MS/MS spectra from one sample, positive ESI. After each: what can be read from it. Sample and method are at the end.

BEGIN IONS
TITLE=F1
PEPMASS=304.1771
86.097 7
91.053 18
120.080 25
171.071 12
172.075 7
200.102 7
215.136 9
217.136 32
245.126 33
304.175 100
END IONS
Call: Ion formula probably C15H22N5O2+. It comes off at 1.1 min.

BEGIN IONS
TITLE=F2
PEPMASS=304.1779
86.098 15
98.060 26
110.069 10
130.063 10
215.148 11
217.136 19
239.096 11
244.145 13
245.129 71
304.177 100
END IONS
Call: Ion formula probably C15H22N5O2+. Confidence 0.58. It comes off at 1.1 min.
Candidates for C15H21N5O2 [M+H]+, with the chance of each: N=C(N)NCCCC1NC(=O)C(Cc2ccccc2)NC1=O: 38%; something else: 62%
Peaks: 304.177 precursor; 245.129 C14H17N2O2+ (loss of CH5N3); 244.145 C14H18N3O+ (loss of CH4N2O); 215.148 C9H19N4O2+ (loss of C6H3N); 98.060 C5H8NO+

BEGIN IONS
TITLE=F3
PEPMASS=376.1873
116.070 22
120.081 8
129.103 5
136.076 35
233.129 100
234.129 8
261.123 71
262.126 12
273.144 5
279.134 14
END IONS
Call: Likely Pro-Tyr-Pro, O=C(NC(Cc1ccc(O)cc1)C(=O)N1CCCC1C(=O)O)C1CCCN1 or a close isomer (C19H25N3O5, [M+H]+). Confidence 0.71. It comes off at 1.1 min.
Candidates for C19H25N3O5 [M+H]+, with the chance of each: Pro-Tyr-Pro, O=C(NC(Cc1ccc(O)cc1)C(=O)N1CCCC1C(=O)O)C1CCCN1: 71%; something else: 29%
Peaks: 279.134 C14H19N2O4+ (loss of C5H7NO); 273.144 C12H21N2O5+; 261.123 C14H17N2O3+; 233.129 C13H17N2O2+; 136.076 C8H10NO+; 129.103 C6H13N2O+; 116.070 C5H10NO2+

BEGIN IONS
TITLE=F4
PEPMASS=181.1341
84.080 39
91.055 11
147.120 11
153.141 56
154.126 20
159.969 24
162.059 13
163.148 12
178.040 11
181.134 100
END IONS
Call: Ion formula probably C10H17N2O+. It comes off at 1.1 min.

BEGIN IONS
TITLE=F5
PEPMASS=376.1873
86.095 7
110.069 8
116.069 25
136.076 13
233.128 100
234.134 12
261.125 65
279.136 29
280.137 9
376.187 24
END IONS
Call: Likely Pro-Tyr-Pro, O=C(NC(Cc1ccc(O)cc1)C(=O)N1CCCC1C(=O)O)C1CCCN1 or a close isomer (C19H25N3O5, [M+H]+). Confidence 0.71. It comes off at 1.2 min.
Candidates for C19H25N3O5 [M+H]+, with the chance of each: Pro-Tyr-Pro, O=C(NC(Cc1ccc(O)cc1)C(=O)N1CCCC1C(=O)O)C1CCCN1: 71%; something else: 29%
Peaks: 376.187 precursor; 279.136 C17H17N3O+•; 261.125 C14H17N2O3+; 233.128 C13H17N2O2+; 136.076 C8H10NO+

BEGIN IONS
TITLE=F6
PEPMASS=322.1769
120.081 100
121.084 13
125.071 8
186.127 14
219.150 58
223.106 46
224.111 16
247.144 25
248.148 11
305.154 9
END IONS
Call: Likely Val-Phe-Gly, CC(C)C(N)C(=O)NC(Cc1ccccc1)C(=O)NCC(=O)O or a close isomer (C16H23N3O4, [M+H]+). Class: Polypeptides. Confidence 0.74. It comes off at 1.2 min.
Candidates for C16H23N3O4 [M+H]+, with the chance of each: Val-Phe-Gly, CC(C)C(N)C(=O)NC(Cc1ccccc1)C(=O)NCC(=O)O: 74%; something else: 26%
Peaks: 247.144 C14H19N2O2+ (loss of C2H5NO2); 223.106 C11H15N2O3+ (loss of C5H9NO); 219.150 C13H19N2O+; 186.127 C13H16N+; 125.071 C6H9N2O+

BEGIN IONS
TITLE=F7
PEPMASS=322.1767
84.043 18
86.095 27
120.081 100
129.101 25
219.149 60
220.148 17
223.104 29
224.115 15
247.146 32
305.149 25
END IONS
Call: C16H24N3O4+; most likely C16H23N3O4 as [M+H]+. No structure assigned. Confidence 0.84. It comes off at 1.2 min.
Candidates for C16H23N3O4 [M+H]+, with the chance of each: Phe-Val-Gly, CC(C)C(NC(=O)C(N)Cc1ccccc1)C(=O)NCC(=O)O: 8%; Val-Phe-Gly, CC(C)C(N)C(=O)NC(Cc1ccccc1)C(=O)NCC(=O)O: 7%; CCCC(N)C(=O)NC(Cc1ccccc1)C(=O)NCC(=O)O (in silico): 3%; something else: 82%
Peaks: 305.149 C16H21N2O4+ (loss of NH3); 224.115 C11H16N2O3+•; 219.149 C13H19N2O+; 129.101 C6H13N2O+; 86.095 C5H12N+

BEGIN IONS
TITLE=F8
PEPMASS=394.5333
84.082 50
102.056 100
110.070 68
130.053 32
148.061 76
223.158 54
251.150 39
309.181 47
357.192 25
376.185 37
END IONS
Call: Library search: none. No formula scored well. Small ions: 102.056 C4H8NO2+, 84.082 C5H10N+. Often a marker: 84.082 (lysine or pipecolate immonium); isomers are possible. It comes off at 1.2 min.

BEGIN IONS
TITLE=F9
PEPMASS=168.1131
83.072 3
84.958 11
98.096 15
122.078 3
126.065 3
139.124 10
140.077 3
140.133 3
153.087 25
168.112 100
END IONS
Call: The ion is C8H14N3O+. A better scan would help confirm this. It comes off at 1.2 min.

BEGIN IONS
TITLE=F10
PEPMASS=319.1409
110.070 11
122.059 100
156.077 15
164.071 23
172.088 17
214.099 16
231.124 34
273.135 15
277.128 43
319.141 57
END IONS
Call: C15H19N4O4+; most likely C15H18N4O4 as [M+H]+. No structure assigned. Class: Carboxylic acids and derivatives. Confidence 0.89. It comes off at 1.2 min.
Candidates for C15H18N4O4 [M+H]+, with the chance of each: CC(=O)c1cccn1CCC(=O)NC(Cc1cnc[nH]1)C(=O)O (in silico): 17%; something else: 83%
Peaks: 319.141 precursor; 277.128 C13H17N4O3+ (loss of C2H2O); 273.135 C14H17N4O2+ (loss of CH2O2); 231.124 C12H15N4O+ (loss of C3H4O3); 164.071 C9H10NO2+; 122.059 C7H8NO+; 110.070 C5H8N3+

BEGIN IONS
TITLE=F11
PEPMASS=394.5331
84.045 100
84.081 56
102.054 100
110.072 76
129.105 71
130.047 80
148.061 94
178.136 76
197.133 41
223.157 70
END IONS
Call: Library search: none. No formula scored well. Small ions: 102.054 C4H8NO2+, 84.081 C5H10N+, 84.045 C4H6NO+. Often a marker: 84.081 (lysine or pipecolate immonium), 84.045 (glutamate or glutamine fragment); isomers are possible. It comes off at 1.2 min.

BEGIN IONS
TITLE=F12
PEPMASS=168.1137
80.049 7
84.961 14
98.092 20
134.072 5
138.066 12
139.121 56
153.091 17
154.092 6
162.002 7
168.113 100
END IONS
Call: Ion formula probably C8H14N3O+. A better scan would help confirm this. It comes off at 1.3 min.

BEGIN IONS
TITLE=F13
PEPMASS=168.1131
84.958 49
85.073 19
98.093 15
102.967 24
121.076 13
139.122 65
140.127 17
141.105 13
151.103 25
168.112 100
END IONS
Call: The ion is C8H14N3O+. A better scan would help confirm this. Much of the strong signal is not assigned to this ion. It comes off at 1.3 min.

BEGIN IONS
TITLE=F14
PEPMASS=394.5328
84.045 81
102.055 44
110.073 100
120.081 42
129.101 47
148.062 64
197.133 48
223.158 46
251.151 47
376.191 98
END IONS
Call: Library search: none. No formula scored well. Small ions: 102.055 C4H8NO2+, 84.045 C4H6NO+. Often a marker: 84.045 (glutamate or glutamine fragment); isomers are possible. It comes off at 1.3 min.

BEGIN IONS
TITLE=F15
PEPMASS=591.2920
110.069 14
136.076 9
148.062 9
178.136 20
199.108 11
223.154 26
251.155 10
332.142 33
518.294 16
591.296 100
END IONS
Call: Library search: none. No formula scored well. It comes off at 1.3 min.

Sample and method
Species named by the depositors: Homo sapiens
Instrument: maXis
Sample metadata: extract: SPE, 100% methanol elution; medium: reinforced clostridial medium; method: C18 reverse phase, positive ESI, maXis Impact HD; strain: Coprobacillus sp. D6 (29 1); material: culture supernatant; setting: anaerobic
Study: HMP cultures full set
Tags: bacteria, cultures, gut
MassIVE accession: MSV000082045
